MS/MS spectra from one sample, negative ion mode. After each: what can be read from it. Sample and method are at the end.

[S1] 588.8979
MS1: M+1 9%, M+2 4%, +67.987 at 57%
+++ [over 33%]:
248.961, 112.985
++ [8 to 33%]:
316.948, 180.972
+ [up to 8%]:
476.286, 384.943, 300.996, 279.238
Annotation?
Reads as inorganic or metal-containing ion. Estimated probability 0.80. RT 537 s. Energy setting: 40.

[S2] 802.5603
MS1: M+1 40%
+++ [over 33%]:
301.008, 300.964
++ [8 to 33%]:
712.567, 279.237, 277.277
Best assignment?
Tentative composition C43H81NO10P-. RT 539 s. Energy setting: 40.

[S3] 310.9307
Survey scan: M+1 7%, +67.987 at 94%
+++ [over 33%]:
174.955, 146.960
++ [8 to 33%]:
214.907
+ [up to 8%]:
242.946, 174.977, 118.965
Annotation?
Reads as inorganic or metal-containing ion. Estimated probability 0.80. RT 538 s. Energy setting: 40.

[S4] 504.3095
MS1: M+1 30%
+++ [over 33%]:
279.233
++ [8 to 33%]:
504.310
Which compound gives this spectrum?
Composition C25H47NO7P-; not identified further. This ion alone may not settle the call. RT 542 s. Energy setting: 40.

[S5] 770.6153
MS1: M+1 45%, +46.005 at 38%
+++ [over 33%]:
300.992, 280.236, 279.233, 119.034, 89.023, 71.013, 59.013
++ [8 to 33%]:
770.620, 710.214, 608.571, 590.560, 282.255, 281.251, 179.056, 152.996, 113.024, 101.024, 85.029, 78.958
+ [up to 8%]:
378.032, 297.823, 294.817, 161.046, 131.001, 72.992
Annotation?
Probably HexCer 38:1;O3, C44H85NO9, as [M-H]-. Estimated probability 0.77. RT 543 s. Energy setting: 40.
Fragment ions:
- m/z 59.013 C2H3O2-
- m/z 71.013 C3H3O2-
- m/z 72.992 C2HO3-
- m/z 85.029 C4H5O2-
- m/z 89.023 C3H5O3-
- m/z 101.024 C4H5O3-
- m/z 113.024 C5H5O3-
- m/z 119.034 C4H7O4-

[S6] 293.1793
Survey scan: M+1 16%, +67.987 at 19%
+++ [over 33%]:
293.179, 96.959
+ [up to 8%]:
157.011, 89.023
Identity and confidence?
Ranked ion formulas (unconfirmed): C14H29O4S- (score 0.62, explains 56%). Top candidate: [M-H]- of C14H30O4S. Under C14H29O4S-: fragment formulas: 96.959 HO4S-, 89.023 C3H5O3-. RT 537 s. Energy setting: 40.

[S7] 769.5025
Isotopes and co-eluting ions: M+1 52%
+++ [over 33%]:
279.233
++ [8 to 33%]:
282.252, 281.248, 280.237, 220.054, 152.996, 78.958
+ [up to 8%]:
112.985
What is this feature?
Composition C42H74O10P-; not identified further. A better scan would help confirm this. RT 538 s. Energy setting: 40.

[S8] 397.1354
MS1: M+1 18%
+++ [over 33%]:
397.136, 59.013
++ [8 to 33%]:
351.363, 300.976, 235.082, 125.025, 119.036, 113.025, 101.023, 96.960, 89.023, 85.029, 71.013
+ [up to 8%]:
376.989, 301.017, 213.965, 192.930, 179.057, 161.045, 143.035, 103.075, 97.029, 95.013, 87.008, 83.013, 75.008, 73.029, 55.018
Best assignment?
Neutral losses: C12H20O10 to 73.029. RT 540 s. Energy setting: 40.

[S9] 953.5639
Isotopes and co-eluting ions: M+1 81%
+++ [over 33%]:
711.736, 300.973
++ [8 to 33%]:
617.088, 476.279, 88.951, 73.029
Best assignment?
Tentative composition C46H87N2O14P2-. This ion alone may not settle the call. Estimated probability 0.88. RT 539 s. Energy setting: 40.
Fragment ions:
- m/z 73.029 C3H5O2-
- m/z 300.973 C10H6O9P-

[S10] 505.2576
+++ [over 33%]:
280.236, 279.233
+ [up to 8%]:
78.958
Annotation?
Composition C24H42O9P-; not identified further. A better scan would help confirm this. The spectrum may be mixed. RT 536 s. Energy setting: 40.

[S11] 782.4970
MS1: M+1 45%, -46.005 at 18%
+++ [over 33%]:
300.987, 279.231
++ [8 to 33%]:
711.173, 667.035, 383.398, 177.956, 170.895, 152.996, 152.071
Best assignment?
Tentative composition C42H73NO10P-. RT 540 s. Energy setting: 40.

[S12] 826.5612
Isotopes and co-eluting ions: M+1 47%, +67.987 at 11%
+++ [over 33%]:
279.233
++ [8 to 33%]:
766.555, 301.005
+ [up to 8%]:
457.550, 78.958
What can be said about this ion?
Tentative composition C45H81NO10P-. RT 538 s. Energy setting: 40.

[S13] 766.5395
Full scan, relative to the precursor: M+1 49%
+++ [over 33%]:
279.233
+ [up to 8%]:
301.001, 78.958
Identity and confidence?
Tentative composition C43H77NO8P-. This ion alone may not settle the call. RT 542 s. Energy setting: 40.

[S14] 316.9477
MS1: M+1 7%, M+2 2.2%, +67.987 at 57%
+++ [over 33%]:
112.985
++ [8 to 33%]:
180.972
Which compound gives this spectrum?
Reads as salt cluster ion (C5HO6F6Na2-). Estimated probability 0.95. RT 537 s. Energy setting: 40.

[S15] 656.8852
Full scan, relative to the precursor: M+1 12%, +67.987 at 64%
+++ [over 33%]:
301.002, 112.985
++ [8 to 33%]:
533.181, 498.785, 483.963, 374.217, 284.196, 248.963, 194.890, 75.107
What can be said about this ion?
Reads as inorganic or metal-containing ion. Estimated probability 0.80. RT 538 s. Energy setting: 40.

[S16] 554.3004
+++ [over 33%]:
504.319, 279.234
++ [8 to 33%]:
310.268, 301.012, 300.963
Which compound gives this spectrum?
Tentative composition C26H50ClNO7P-. A better scan would help confirm this. RT 540 s. Energy setting: 40.

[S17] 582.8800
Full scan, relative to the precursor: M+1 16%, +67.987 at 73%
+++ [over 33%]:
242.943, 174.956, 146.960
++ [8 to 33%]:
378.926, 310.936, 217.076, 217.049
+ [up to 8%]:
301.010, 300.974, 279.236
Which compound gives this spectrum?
Reads as inorganic or metal-containing ion. Estimated probability 0.80. RT 541 s. Energy setting: 40.

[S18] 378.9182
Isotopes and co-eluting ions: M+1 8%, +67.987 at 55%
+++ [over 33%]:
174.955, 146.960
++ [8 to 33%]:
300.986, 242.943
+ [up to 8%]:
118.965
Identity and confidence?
Reads as inorganic or metal-containing ion. Estimated probability 0.80. RT 538 s. Energy setting: 40.

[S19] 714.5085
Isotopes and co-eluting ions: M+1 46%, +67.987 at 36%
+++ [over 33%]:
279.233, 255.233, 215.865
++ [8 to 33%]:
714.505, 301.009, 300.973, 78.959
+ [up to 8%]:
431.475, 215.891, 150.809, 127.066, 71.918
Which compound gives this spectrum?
Composition C39H73NO8P-; not identified further. A better scan would help confirm this. RT 537 s. Energy setting: 40.

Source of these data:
Sample origin: Triticum aestivum
Acquired on: Thermo Q Exactive HF-X Orbitrap
Study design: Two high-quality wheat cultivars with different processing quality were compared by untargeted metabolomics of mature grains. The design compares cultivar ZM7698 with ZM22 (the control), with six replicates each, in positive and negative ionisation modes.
Method: negative polarity, C18
Strain: Zhengmai 7698
Extract: 80% methanol
Material: grain
This injection: cultivar: ZM7698
Title: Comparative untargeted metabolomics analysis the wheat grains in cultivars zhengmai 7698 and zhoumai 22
